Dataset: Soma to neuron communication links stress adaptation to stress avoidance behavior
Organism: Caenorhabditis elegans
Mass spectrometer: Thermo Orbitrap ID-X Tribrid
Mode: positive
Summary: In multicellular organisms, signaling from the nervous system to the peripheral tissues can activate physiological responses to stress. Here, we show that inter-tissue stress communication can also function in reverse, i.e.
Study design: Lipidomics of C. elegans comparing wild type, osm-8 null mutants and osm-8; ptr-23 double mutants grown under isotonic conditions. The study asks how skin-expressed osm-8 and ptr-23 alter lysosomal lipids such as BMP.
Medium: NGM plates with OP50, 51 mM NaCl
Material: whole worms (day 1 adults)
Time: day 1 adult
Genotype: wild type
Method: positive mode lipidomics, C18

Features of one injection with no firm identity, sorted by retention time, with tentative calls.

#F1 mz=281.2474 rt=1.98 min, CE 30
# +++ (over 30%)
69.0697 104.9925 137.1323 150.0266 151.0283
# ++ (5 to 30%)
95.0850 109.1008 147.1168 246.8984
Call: C18H33O2+; most likely C18H32O2 as [M+H]+. No structure assigned. Some main peaks are unassigned, so the spectrum may be mixed. The spectrum may be mixed.

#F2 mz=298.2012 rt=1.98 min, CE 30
# +++ (over 30%)
84.0806 [C5H10N+] 123.1165 [C9H15+ (C7H13NO4 lost)] 207.9716 232.0495 298.2007 [C16H28NO4+ precursor]
# ++ (5 to 30%)
88.0739 115.8592
Call: Best ion formula, uncertain: C16H28NO4+. The spectrum may be mixed.

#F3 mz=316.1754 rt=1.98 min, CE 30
# +++ (over 30%)
52.0402 97.0647 [C6H9O+] 102.0912 [C5H12NO+] 111.0442 [C6H7O2+] 211.2040 216.1239 281.1339
Call: The ion is C15H26NO6+. A better scan would help confirm this. The spectrum may be mixed.

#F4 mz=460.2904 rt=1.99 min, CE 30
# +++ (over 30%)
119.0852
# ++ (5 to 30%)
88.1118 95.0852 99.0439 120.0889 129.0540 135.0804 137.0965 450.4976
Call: Tentative formulas, best first: C23H42NO8+ (score 0.86, explains 77%). Under C23H42NO8+: main product ions: 137.0965 C9H13O+, 135.0804 C9H11O+, 129.0540 C6H9O3+, 119.0852 C9H11+, 99.0439 C5H7O2+, 95.0852 C7H11+. The spectrum may be mixed.

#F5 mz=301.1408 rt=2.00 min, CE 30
# +++ (over 30%)
301.1403 [C16H22NaO4+ precursor]
# ++ (5 to 30%)
99.0436 [C5H7O2+] 106.9740 [C3NaO3+ (C13H22O lost)] 109.1009 [C8H13+ (C8H9NaO4 lost)] 137.0963 [C9H13O+ (C7H9NaO3 lost)] 164.8974 291.8721
Call: Best ion formula, uncertain: C16H22NaO4+.

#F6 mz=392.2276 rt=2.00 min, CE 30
# +++ (over 30%)
57.0333 [C3H5O+] 88.1121 [C5H14N+] 97.0649 [C6H9O+] 99.0441 [C5H7O2+] 101.0597 [C5H9O2+] 113.0595 [C6H9O2+]
Call: Best ion formula, uncertain: C18H34NO8+. A better scan would help confirm this.

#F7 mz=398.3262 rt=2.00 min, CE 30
# +++ (over 30%)
85.0282 [C4H5O2+] 398.3265 [C23H44NO4+ precursor]
# ++ (5 to 30%)
51.9566 60.0807 [C3H10N+] 88.1111 [C5H14N+] 109.1009 [C8H13+] 123.1177 296.2995 297.2924 298.0871 337.9385 339.2550
Call: The ion is C23H44NO4+. Likely class: Fatty Acyls. A better scan would help confirm this.

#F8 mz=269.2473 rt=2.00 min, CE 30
# +++ (over 30%)
62.0599 69.0700 [C5H9+] 83.0853 [C6H11+ (C11H22O2 lost)] 95.0851 [C7H11+ (C10H22O2 lost)] 97.1011 [C7H13+ (C10H20O2 lost)] 109.1010 [C8H13+ (C9H20O2 lost)] 121.1007 [C9H13+ (C8H20O2 lost)] 123.0804 [C8H11O+ (C9H22O lost)] 123.1169 [C9H15+ (C8H18O2 lost)] 137.1327 [C10H17+ (C7H16O2 lost)] 149.1328 163.1487 191.1790 [C14H23+ (C3H10O2 lost)]
# ++ (5 to 30%)
111.1168 [C8H15+ (C9H18O2 lost)] 127.1112 [C8H15O+ (C9H18O lost)] 135.1175 [C10H15+ (C7H18O2 lost)] 151.1496 170.0620
Call: C17H33O2+; most likely C17H32O2 as [M+H]+. No structure assigned. The spectrum may be mixed.

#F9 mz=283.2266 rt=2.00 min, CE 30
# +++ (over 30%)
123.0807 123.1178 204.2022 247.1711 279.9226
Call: Best ion formula, uncertain: C17H31O3+. The spectrum may be mixed.

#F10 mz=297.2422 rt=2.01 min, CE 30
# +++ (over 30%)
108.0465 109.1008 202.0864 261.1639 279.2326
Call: C18H33O3+; most likely C18H32O3 as [M+H]+. No structure assigned. Some main peaks are unassigned, so the spectrum may be mixed. The spectrum may be mixed.

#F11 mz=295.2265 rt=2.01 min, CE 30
# +++ (over 30%)
95.9334 99.9479 109.1007 [C8H13+ (C10H18O3 lost)] 119.0855 [C9H11+ (C9H20O3 lost)] 123.0804 [C8H11O+ (C10H20O2 lost)] 149.1322 [C11H17+ (C7H14O3 lost)]
Call: Best ion formula, uncertain: C18H31O3+. The spectrum may be mixed.

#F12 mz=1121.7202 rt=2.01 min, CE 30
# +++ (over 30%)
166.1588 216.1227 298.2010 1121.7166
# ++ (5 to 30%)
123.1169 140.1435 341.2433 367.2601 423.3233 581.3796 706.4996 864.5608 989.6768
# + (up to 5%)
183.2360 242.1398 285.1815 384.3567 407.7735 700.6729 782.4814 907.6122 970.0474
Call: Neutral losses: C5H8O4 to 989.6768. Small ions: 166.1588 C11H20N+, 140.1435 C9H18N+, 123.1169 C9H15+.

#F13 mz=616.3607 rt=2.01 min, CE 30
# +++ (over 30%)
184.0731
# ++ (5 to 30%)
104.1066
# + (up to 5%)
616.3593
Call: Tentative formulas, best first: C31H55NO9P+ (score 0.76, explains 82%). Top candidate: [M+H]+ of C31H54NO9P. Under C31H55NO9P+: main product ions: 184.0731 C5H15NO4P+, 104.1066 C5H14NO+.

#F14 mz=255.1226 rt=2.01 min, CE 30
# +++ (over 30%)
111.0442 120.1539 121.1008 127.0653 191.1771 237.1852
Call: Best ion formula, uncertain: C13H19O5+. A better scan would help confirm this. Some main peaks are unassigned, so the spectrum may be mixed. The spectrum may be mixed.

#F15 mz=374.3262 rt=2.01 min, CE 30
# +++ (over 30%)
88.1116 [C5H14N+] 202.1076 255.2320 [C16H31O2+ (C5H13NO2 lost)] 374.3253 [C21H44NO4+ precursor]
# ++ (5 to 30%)
81.0699 [C6H9+] 91.0317 123.1169 [C9H15+] 169.0852 [C9H13O3+] 171.1259
Call: C21H44NO4+; most likely C21H44NO4 as [M]+. No structure assigned. The spectrum may be mixed.
Ranked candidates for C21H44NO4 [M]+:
bis(2-hydroxyethyl)-methyl-(2-tetradecanoyloxyethyl)azanium, CCCCCCCCCCCCCC(=O)OCC[N+](C)(CCO)CCO 42%
none of these 58%
